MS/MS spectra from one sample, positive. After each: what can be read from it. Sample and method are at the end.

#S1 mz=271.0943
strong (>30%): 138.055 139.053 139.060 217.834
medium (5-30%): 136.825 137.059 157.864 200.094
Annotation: Losses from the precursor: C5H8O4 to 139.053. The spectrum may be mixed. tR 344 s. CE 40.

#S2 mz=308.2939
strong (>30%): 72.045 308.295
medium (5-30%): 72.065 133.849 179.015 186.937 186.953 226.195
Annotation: The ion is C20H38NO+. This ion alone may not settle the call. tR 169 s. CE 40.

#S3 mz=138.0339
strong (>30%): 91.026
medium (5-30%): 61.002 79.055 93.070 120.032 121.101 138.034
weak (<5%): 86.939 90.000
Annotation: Unassigned. tR 350 s. CE 40.

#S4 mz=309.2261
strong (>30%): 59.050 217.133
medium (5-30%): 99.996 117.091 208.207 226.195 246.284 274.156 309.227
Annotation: [M+H]+ of C15H32O6, probably PPG (5), CC(O)COC(C)COC(C)COC(C)COC(C)CO. tR 184 s. CE 40.
Annotated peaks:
  309.227 = precursor
  117.091 = C6H13O2+
  59.050 = C3H7O+
Possible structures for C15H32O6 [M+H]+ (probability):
  PPG (5), CC(O)COC(C)COC(C)COC(C)COC(C)CO 0.71
  not listed 0.29

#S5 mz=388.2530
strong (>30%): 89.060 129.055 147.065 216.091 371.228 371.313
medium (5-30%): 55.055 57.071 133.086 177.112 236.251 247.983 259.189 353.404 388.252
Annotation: Best ion formula, uncertain: C16H38NO9+. tR 197 s. CE 40.
Annotated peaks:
  388.252 = precursor
  371.228 = C16H35O9+
  177.112 = C8H17O4+
  147.065 = C6H11O4+
  133.086 = C6H13O3+
  129.055 = C6H9O3+
  89.060 = C4H9O2+
  57.071 = C4H9+
  55.055 = C4H7+

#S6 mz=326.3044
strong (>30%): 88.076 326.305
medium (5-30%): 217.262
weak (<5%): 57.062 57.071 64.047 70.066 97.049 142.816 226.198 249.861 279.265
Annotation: The ion is C20H40NO2+. A better scan would help confirm this. tR 163 s. CE 40.
Annotated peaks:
  326.305 = precursor
  88.076 = C4H10NO+
  70.066 = C4H8N+
  57.071 = C4H9+

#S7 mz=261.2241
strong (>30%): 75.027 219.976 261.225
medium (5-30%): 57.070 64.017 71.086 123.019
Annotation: Unassigned. tR 350 s. CE 40.

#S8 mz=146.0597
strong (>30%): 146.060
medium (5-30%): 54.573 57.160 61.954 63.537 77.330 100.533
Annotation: The ion is C9H8NO+. May be an in-source fragment. tR 268 s. CE 40.

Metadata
MS platform: Thermo Q Exactive Orbitrap
Treatment: untreated
Material: DMEM with 10% fetal bovine serum
Run type: medium control
Sample: group: NT; chromatography: HILIC; SeQuant ZIC-pHILIC 5um polymer, 150x2.1mm
Project: Identifying a tryptophan derivative in hydrogen peroxide-treated cell culture medium
